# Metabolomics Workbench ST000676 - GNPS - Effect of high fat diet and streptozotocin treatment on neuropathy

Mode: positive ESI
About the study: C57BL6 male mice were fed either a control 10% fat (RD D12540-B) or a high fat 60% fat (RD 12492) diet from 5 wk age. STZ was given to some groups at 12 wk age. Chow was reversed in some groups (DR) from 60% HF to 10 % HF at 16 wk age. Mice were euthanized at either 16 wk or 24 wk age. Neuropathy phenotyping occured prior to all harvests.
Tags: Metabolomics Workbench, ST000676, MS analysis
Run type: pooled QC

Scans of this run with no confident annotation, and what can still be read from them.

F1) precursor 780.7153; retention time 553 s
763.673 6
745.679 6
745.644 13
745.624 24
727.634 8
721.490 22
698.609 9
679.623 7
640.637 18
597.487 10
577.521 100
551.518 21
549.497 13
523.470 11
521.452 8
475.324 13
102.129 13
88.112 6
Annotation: Small ions: 102.129 C6H16N+, 88.112 C5H14N+.

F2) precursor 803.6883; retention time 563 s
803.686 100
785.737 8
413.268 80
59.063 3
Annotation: Best ion formula, uncertain: C49H91N2O6+. Another ion of the same compound would help confirm this.
Peak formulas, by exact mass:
  803.686 C49H91N2O6+ precursor
  413.268 C26H37O4+

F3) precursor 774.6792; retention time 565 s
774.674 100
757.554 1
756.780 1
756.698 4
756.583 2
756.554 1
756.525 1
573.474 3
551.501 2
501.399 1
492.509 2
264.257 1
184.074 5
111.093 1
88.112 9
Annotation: Small ions: 111.093 C6H11N2+, 88.112 C5H14N+.

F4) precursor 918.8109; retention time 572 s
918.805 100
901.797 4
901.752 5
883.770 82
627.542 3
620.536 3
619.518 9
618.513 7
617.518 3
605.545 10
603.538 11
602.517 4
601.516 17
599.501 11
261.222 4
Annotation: Mass differences fit H2O + NH3 to 883.770. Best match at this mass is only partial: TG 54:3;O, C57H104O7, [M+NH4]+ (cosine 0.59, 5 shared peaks). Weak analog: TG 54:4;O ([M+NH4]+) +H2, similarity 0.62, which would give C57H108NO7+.

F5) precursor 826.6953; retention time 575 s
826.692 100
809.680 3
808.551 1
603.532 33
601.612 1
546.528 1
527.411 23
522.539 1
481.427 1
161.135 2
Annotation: Best ion formula, uncertain: C52H92NO6+.
Peak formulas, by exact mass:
  826.692 C52H92NO6+ precursor
  603.532 C39H71O4+
  527.411 C34H55O4+

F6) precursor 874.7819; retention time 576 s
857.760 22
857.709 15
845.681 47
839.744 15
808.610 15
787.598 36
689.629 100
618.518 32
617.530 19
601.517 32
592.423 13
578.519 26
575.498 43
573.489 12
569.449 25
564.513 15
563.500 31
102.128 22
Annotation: Best ion formula, uncertain: C55H104NO6+. Class: Glycerolipids.
Peak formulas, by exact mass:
  857.760 C55H101O6+ loss of NH3
  839.744 C55H99O5+ loss of H2O + NH3
  689.629 C44H83NO4+•
  618.518 C39H70O5+•
  601.517 C39H69O4+
  578.519 C36H68NO4+
  573.489 C37H65O4+
  563.500 C36H67O4+

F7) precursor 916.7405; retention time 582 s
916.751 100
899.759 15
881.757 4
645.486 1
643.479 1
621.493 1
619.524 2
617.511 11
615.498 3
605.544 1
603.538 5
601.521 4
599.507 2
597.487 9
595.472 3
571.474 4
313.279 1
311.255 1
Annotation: Ion formula C59H98NO6+; adduct and structure open. Class: Glycerolipids.
Peak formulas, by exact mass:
  645.486 C43H65O4+
  617.511 C39H69O5+
  615.498 C39H67O5+
  601.521 C39H69O4+
  597.487 C39H65O4+
  595.472 C39H63O4+
  571.474 C37H63O4+

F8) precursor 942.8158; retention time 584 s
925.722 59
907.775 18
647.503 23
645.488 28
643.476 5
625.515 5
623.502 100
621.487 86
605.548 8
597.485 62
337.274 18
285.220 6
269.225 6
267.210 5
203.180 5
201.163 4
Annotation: Best ion formula, uncertain: C57H109NNaO7+. Another ion of the same compound would help confirm this.

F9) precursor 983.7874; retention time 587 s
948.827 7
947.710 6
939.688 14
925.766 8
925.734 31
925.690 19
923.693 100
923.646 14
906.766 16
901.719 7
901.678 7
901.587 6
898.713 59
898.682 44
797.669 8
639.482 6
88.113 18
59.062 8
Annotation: Best ion formula, uncertain: C63H103N2O6+. Another ion of the same compound would help confirm this.
Peak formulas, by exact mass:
  925.766 C62H101O5+ loss of CH2N2O
  906.766 C62H100NO3+ loss of CH3NO3
  901.719 C61H93N2O3+ loss of C2H10O3
  898.713 C62H92NO3+ loss of CH11NO3
  898.682 C57H90N2O6+•
  797.669 C51H89O6+ loss of C12H14N2
  639.482 C44H63O3+
  88.113 C5H14N+

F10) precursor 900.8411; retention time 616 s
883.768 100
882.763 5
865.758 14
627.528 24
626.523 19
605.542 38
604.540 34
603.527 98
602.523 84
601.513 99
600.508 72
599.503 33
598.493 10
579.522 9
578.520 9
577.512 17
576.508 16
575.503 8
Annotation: Best ion formula, uncertain: C58H110NO5+. Another ion of the same compound would help confirm this.

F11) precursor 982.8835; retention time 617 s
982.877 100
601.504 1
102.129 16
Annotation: Ion formula C63H116NO6+; adduct and structure open. Class: Glycerolipids. This scan alone may not settle the call.

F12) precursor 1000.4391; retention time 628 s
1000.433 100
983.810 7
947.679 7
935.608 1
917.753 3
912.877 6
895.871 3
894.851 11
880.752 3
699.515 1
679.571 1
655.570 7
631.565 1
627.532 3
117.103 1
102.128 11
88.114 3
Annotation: Small ions: 117.103 C5H13N2O+, 102.128 C6H16N+.

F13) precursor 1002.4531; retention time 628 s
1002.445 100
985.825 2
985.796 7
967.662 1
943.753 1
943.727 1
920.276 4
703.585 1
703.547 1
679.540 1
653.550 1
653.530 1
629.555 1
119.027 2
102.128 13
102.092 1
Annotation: Small ions: 102.128 C6H16N+, 102.092 C5H12NO+.

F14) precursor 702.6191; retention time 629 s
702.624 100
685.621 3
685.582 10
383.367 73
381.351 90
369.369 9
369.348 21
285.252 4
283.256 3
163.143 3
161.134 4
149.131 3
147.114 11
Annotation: Tentatively SE 28:1/20:5, CCC=CCC=CCC=CCC=CCC=CCCCC(=O)OC1CCC2(C)C(=CCC3C2CCC2(C)C(C(C)CCC(C)C(C)C)CCC32)C1 or a related isomer (C48H76O2, [M+NH4]+). Class: Steroids and steroid derivatives.
Peak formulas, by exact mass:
  702.624 C48H80NO2+ precursor
  383.367 C28H47+
  381.351 C28H45+
  161.134 C12H17+
Candidates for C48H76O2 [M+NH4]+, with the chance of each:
  SE 28:1/20:5, CCC=CCC=CCC=CCC=CCC=CCCCC(=O)OC1CCC2(C)C(=CCC3C2CCC2(C)C(C(C)CCC(C)C(C)C)CCC32)C1 (54%)
  other (46%)

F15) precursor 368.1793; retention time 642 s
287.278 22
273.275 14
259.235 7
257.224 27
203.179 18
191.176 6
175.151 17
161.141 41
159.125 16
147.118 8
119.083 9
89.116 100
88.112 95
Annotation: Small ions: 161.141 C6H17N4O+, 147.118 C11H15+, 88.112 C5H14N+.

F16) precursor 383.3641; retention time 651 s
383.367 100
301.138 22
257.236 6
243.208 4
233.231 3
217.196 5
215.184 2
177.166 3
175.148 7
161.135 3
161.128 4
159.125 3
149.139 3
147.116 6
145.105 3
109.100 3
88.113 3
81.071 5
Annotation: Small ions: 149.139 C5H17N4O+, 88.113 C5H14N+.

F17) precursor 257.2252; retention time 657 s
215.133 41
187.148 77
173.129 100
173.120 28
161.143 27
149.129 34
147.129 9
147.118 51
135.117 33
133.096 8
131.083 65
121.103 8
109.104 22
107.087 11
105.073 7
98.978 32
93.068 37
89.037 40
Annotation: Small ions: 147.118 C11H15+, 135.117 C10H15+.

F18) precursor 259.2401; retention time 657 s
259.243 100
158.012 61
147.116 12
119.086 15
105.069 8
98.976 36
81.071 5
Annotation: Best ion formula, uncertain: C19H31+. This scan alone may not settle the call.

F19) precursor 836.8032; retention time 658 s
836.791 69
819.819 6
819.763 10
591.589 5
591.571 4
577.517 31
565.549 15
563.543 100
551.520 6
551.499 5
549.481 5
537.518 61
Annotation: Best ion formula, uncertain: C53H106NO5+. This scan alone may not settle the call.

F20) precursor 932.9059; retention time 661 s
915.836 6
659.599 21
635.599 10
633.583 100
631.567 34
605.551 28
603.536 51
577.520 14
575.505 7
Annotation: Best ion formula, uncertain: C60H118NO5+. Another ion of the same compound would help confirm this.
Peak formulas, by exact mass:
  635.599 C41H79O4+
  633.583 C41H77O4+
  605.551 C39H73O4+
  577.520 C37H69O4+

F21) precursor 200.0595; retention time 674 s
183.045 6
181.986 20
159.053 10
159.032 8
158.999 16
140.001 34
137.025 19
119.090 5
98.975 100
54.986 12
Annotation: Probably not a sample metabolite as such: calcium adduct ion, CaC7H14NO3+.

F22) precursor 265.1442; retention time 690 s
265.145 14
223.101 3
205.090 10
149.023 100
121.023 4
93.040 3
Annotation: Tentatively CCCCOC(=O)c1ccccc1C(=O)OCCC or a related isomer (C15H20O4, [M+H]+). Class: Benzene and substituted derivatives.
Peak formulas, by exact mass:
  265.145 C15H21O4+ precursor
  149.023 C8H5O3+ loss of C7H16O
Candidates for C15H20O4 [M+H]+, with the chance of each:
  CCCCOC(=O)c1ccccc1C(=O)OCCC (26%)
  other (74%)

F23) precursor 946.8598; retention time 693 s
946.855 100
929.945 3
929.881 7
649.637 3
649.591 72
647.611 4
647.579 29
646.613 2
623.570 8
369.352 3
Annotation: Best ion formula, uncertain: C63H112NO4+.
Peak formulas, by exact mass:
  946.855 C63H112NO4+ precursor
  649.591 C45H77O2+
  647.611 C46H79O+
  647.579 C45H75O2+
  369.352 C27H45+
Candidates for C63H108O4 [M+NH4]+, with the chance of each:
  CCCCCC=CCC=CCCCCCCCC(=O)OC(CC=CCCCCCCCC(=O)OC1CCC2(C)C(=CCC3C2CCC2(C)C(C(C)CCCC(C)C)CCC32)C1)CCCCCC (in silico) (20%)
  other (80%)

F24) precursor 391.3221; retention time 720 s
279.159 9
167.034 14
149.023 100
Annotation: C25H43O3+; most likely C25H42O3 as [M+H]+. No structure assigned.
